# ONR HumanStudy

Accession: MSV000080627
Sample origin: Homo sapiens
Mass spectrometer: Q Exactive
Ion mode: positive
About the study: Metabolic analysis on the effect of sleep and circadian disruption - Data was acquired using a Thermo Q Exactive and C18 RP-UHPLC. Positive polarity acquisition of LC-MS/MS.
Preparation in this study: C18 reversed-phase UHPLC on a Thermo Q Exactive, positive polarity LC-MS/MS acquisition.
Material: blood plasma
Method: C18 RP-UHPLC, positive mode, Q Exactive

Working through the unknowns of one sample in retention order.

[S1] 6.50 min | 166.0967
84.044[9] [C4H6NO+ (loss of C4H6N2)]|87.044[21]|120.081[11]|124.087[100] [C6H10N3+ (loss of C2H2O)]|125.073[9]|125.084[27]|125.091[7]|125.974[7]|148.089[6]|166.097[37] [precursor]
-> Likely formula C8H11N3O ([M+H]+, ion C8H12N3O+). (p = 0.87).
Chance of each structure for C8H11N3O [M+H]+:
- N-(2,5-dimethylpyrimidin-4-yl)acetamide, CC(=O)Nc1nc(C)ncc1C (in silico) (9%)
- CC(=O)Nc1cnc(C)nc1C (in silico) (4%)
- CC(=O)Nc1nc(C)cnc1C (in silico) (4%)
- other (83%)

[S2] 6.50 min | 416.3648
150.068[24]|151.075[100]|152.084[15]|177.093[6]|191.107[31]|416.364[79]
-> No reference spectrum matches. Formula candidates: C24H51NO2P+, score 0.33.

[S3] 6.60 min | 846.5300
57.071[6] [C4H9+]|69.071[4] [C5H9+]|81.071[5] [C6H9+]|85.102[4] [C6H13+]|86.096[63] [C5H12N+]|87.045[5] [C4H7O2+]|95.086[5] [C7H11+]|146.982[71] [C2H5NaO4P+]|162.957[7]|184.073[100]|214.762[4]
-> Tentative composition C45H78NNaO10P+. This ion alone may not settle the call. (p = 0.50)

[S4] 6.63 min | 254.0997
69.071[5] [C5H9+]|83.086[7] [C6H11+]|87.044[60] [C4H7O2+]|172.097[100] [C8H14NO3+ (loss of C2H3NaO2)]|173.101[13]|194.082[8] [C10H12NO3+ (loss of H5NaO2)]|212.241[6]|254.100[12] [precursor]
-> [M+Na]+ of C10H17NO5; best candidate, uncertain: 2-[acetyl(2-acetyloxyethyl)amino]ethyl acetate, CC(=O)OCCN(CCOC(C)=O)C(C)=O. Likely class: Carboxylic acids and derivatives. (p = 0.64).
Chance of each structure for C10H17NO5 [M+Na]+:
- 2-[acetyl(2-acetyloxyethyl)amino]ethyl acetate, CC(=O)OCCN(CCOC(C)=O)C(C)=O (64%)
- other (36%)

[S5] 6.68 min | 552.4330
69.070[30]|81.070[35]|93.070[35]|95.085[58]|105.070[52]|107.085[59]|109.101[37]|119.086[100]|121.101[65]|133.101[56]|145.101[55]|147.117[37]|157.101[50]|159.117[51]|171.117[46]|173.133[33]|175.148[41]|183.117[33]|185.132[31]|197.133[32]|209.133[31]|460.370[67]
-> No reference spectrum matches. No formula scored well. By mass alone: 173.133 C13H17+, 171.117 C13H15+, 159.117 C12H15+, 157.101 C12H13+, 147.117 C11H15+, 145.101 C11H13+, 133.101 C10H13+, 121.101 C9H13+, 119.086 C9H11+, 109.101 C8H13+, 107.085 C8H11+, 105.070 C8H9+, 95.085 C7H11+, 93.070 C7H9+, 81.070 C6H9+, 69.070 C5H9+.

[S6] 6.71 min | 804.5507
57.070[7] [C4H9+]|67.055[5] [C5H7+]|71.073[5]|71.086[5] [C5H11+]|81.070[7] [C6H9+]|86.096[61] [C5H12N+]|91.054[6] [C7H7+]|95.085[8] [C7H11+]|146.982[100] [C2H5NaO4P+]|184.073[46]|313.273[5] [C19H37O3+]|621.485[26]|622.488[14]|745.478[6] [C41H71NaO8P+ (loss of C3H9N)]
-> Likely formula C44H80NO8P ([M+Na]+, ion C44H80NNaO8P+). (p = 0.75)

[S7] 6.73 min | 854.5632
71.074[5]|81.070[9] [C6H9+]|86.096[78] [C5H12N+]|91.055[6] [C7H7+]|95.086[6] [C7H11+]|106.107[4]|109.102[6] [C8H13+]|125.001[6]|134.979[6]|146.982[95] [C2H5NaO4P+]|182.874[5]|184.073[100]|211.795[4]|368.754[5]|594.073[6]|598.239[5]|671.510[21]|672.505[7]|762.399[5]|778.609[6]
-> Tentative composition C48H82NNaO8P+. (p = 0.64)

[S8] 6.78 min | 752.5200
57.071[6] [C4H9+]|71.086[5] [C5H11+]|81.071[9] [C6H9+]|86.096[45] [C5H12N+]|95.086[10] [C7H11+]|109.102[8]|146.982[76] [C2H5NaO4P+]|184.074[100]|569.451[13]|570.461[5] [C31H66NNaO4P+]|693.462[7]
-> Tentative composition C40H76NNaO8P+. (p = 0.89)

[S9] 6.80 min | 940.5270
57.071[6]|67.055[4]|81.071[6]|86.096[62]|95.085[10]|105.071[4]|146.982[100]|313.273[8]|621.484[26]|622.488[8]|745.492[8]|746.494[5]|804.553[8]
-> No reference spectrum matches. No formula scored well. By mass alone: 95.085 C7H11+, 86.096 C5H12N+, 81.071 C6H9+, 57.071 C4H9+.

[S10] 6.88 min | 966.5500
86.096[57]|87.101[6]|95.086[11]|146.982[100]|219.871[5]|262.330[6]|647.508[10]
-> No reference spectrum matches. No formula scored well. By mass alone: 95.086 C7H11+, 86.096 C5H12N+. Possible markers: 86.096 (leucine or isoleucine immonium).

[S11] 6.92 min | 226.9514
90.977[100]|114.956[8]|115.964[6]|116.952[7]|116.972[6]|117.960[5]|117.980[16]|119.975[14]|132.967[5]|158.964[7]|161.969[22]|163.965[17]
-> Reads as inorganic or metal-containing ion. (p = 0.80)

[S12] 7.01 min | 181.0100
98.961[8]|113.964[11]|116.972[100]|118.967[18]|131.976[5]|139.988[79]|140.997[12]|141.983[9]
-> Reads as inorganic or metal-containing ion. This scan alone may not settle the call. (p = 0.65)

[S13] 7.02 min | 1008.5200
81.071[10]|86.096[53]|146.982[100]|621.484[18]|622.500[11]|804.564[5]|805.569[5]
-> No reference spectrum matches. No formula scored well. By mass alone: 86.096 C5H12N+, 81.071 C6H9+. Possible markers: 86.096 (leucine or isoleucine immonium).

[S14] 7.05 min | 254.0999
87.044[50] [C4H7O2+]|172.097[100] [C8H14NO3+ (loss of C2H3NaO2)]|173.100[10]|212.240[4]|254.099[13] [precursor]
-> [M+Na]+ of C10H17NO5; best candidate, uncertain: 2-[acetyl(2-acetyloxyethyl)amino]ethyl acetate, CC(=O)OCCN(CCOC(C)=O)C(C)=O. (p = 0.65).
Chance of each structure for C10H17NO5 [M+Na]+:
- 2-[acetyl(2-acetyloxyethyl)amino]ethyl acetate, CC(=O)OCCN(CCOC(C)=O)C(C)=O (65%)
- other (35%)

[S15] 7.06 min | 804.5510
57.070[6] [C4H9+]|67.054[5] [C5H7+]|71.073[5]|71.086[5] [C5H11+]|81.070[5] [C6H9+]|86.096[64] [C5H12N+]|91.054[5] [C7H7+]|95.085[7] [C7H11+]|146.982[100] [C2H5NaO4P+]|184.073[46]|313.273[7] [C19H37O3+]|621.485[31]|622.488[14]|745.478[7] [C41H71NaO8P+ (loss of C3H9N)]|746.480[4]
-> Likely formula C44H80NO8P ([M+Na]+, ion C44H80NNaO8P+). (p = 0.75)
